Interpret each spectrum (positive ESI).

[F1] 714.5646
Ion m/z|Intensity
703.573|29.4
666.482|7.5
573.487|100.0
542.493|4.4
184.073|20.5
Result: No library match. Ranked ion formulas (unconfirmed): C44H76NO6+, score 0.19. RT = 349 s

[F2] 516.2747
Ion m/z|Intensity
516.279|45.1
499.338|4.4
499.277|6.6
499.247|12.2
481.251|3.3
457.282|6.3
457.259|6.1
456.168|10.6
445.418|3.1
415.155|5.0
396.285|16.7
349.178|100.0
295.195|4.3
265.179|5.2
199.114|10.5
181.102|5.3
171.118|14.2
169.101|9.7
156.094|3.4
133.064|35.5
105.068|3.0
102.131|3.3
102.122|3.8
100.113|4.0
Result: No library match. Ranked ion formulas (unconfirmed): C24H42N3O7S+, score 0.15. Neutral losses: NH3 to 499.247. Fragments with one fitting formula: 171.118 C13H15+, 169.101 C13H13+. RT = 135 s

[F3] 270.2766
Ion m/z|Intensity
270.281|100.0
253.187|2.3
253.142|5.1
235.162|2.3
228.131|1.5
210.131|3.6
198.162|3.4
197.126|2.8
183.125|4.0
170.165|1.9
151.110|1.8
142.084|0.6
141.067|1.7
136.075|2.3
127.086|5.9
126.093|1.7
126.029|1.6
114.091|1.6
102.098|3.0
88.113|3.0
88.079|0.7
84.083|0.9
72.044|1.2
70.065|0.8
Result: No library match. No confident formula. Fragments with one fitting formula: 70.065 C4H8N+. RT = 163 s

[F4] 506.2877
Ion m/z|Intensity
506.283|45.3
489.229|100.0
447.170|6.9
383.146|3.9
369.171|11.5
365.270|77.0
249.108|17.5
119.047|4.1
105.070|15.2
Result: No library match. No confident formula. Neutral losses: C2H8NO4P to 365.270. Fragments with one fitting formula: 105.070 C8H9+. RT = 87 s

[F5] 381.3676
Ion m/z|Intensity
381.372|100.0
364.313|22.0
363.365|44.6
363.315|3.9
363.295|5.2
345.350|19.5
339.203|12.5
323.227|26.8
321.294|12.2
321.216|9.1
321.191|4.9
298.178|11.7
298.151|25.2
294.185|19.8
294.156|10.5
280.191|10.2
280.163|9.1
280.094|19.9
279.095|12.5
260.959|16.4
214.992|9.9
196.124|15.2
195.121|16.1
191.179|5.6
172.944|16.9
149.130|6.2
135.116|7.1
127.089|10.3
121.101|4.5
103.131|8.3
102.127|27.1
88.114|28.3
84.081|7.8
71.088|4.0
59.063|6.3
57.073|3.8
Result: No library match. No confident formula. Fragments with one fitting formula: 121.101 C9H13+, 102.127 C6H16N+, 84.081 C5H10N+. RT = 196 s

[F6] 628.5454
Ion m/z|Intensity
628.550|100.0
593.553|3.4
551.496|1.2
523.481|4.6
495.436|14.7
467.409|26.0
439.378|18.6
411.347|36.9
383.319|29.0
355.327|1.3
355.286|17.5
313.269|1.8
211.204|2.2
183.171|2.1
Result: C37H74NO6+; most likely C37H70O6 as [M+NH4]+. No structure assigned. A better scan would help confirm this. RT = 496 s.
Peaks: 355.286 C21H39O4+; 411.347 C25H47O4+; 439.378 C27H51O4+; 467.409 C29H55O4+; 628.550 C37H74NO6+ precursor

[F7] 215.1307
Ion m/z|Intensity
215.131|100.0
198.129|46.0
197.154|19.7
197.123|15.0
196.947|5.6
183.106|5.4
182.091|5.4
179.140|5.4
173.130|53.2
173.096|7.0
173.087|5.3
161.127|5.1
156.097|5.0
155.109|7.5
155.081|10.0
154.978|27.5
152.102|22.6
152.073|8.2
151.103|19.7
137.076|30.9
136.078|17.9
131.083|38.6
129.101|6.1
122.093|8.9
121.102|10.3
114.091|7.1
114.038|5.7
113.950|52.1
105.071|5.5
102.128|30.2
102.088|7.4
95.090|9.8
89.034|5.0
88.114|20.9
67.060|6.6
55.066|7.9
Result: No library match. No confident formula. Neutral losses: CH4O to 183.106, C2H4O2 to 155.109. Fragments with one fitting formula: 121.102 C9H13+, 102.128 C6H16N+. RT = 27 s

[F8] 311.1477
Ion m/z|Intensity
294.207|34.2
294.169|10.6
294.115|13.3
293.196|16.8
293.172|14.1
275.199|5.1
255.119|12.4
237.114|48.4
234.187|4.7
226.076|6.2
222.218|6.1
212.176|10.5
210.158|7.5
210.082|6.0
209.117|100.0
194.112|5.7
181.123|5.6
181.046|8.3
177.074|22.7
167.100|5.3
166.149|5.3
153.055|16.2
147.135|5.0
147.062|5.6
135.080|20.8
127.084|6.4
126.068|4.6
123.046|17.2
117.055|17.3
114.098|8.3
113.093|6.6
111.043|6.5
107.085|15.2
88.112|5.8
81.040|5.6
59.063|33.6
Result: C16H23O6+; most likely C16H22O6 as [M+H]+. No structure assigned. RT = 28 s

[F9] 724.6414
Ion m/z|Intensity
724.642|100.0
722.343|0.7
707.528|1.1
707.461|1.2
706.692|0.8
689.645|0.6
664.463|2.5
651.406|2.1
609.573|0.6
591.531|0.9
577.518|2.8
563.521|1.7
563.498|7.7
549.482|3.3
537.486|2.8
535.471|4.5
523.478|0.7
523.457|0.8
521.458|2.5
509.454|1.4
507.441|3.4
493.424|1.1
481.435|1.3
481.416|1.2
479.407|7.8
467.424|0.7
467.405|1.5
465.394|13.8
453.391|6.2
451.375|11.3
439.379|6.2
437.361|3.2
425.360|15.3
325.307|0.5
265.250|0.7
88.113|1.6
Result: The ion is C44H86NO6+. RT = 560 s.
Peaks: 437.361 C27H49O4+; 439.379 C27H51O4+; 453.391 C28H53O4+; 465.394 C29H53O4+; 479.407 C30H55O4+; 493.424 C31H57O4+; 507.441 C32H59O4+; 509.454 C32H61O4+; 521.458 C33H61O4+; 535.471 C34H63O4+; 537.486 C34H65O4+; 577.518 C37H69O4+; 724.642 C44H86NO6+ precursor

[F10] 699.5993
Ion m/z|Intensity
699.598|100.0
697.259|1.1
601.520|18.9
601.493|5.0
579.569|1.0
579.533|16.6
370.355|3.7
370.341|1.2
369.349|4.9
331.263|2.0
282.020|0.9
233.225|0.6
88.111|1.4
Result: Reads as inorganic or metal-containing ion. RT = 663 s

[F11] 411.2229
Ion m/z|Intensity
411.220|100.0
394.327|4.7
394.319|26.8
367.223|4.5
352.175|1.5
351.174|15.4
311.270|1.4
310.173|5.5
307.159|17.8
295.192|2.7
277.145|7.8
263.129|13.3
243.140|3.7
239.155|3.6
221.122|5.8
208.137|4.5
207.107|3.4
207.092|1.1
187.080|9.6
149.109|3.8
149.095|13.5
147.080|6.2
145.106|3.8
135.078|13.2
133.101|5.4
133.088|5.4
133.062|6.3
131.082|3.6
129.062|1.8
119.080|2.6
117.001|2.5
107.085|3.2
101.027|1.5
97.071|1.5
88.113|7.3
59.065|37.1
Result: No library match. No confident formula. Fragments with one fitting formula: 133.101 C10H13+, 107.085 C8H11+. RT = 89 s

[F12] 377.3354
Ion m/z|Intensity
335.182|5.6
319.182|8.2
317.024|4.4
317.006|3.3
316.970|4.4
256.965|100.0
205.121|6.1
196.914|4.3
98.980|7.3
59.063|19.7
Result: Tentative composition C20H45N2O4+. Another ion of the same compound would help confirm this. RT = 112 s

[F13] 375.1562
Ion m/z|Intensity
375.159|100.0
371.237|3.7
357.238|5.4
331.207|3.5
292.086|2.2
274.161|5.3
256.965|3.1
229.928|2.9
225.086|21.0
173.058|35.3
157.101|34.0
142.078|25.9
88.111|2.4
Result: C22H24NaO4+; most likely C22H24O4 as [M+Na]+. No structure assigned. RT = 92 s.
Peaks: 142.078 C11H10+•; 157.101 C12H13+; 173.058 C9H10NaO2+; 375.159 C22H24NaO4+ precursor

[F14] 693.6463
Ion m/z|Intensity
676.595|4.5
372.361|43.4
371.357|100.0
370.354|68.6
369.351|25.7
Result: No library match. Ranked ion formulas (unconfirmed): C43H85N2O4+, score 0.11. RT = 634 s

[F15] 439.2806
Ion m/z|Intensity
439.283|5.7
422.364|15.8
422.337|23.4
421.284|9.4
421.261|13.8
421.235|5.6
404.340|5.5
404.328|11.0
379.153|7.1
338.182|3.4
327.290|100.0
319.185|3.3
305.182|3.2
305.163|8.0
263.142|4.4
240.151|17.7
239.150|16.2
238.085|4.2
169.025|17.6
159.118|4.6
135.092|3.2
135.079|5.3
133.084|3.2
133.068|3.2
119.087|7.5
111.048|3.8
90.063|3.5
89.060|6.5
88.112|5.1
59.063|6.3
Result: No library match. Ranked ion formulas (unconfirmed): C21H44O7P+, score 0.21. Fragments with one fitting formula: 89.060 C4H9O2+, 88.112 C5H14N+. RT = 107 s

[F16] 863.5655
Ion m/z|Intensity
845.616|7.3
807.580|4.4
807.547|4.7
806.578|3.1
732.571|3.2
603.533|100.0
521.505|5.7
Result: Tentatively the lipid PI 36:2 (C45H83O13P, [M+H]+). Another ion of the same compound would help confirm this. RT = 360 s.
Peaks: 603.533 C39H71O4+

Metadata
Sample origin: Homo sapiens
Material: plasma
Treatment: peak exercise
Method: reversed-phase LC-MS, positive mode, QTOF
Clinical group: scleroderma, low risk of PAH
Dataset: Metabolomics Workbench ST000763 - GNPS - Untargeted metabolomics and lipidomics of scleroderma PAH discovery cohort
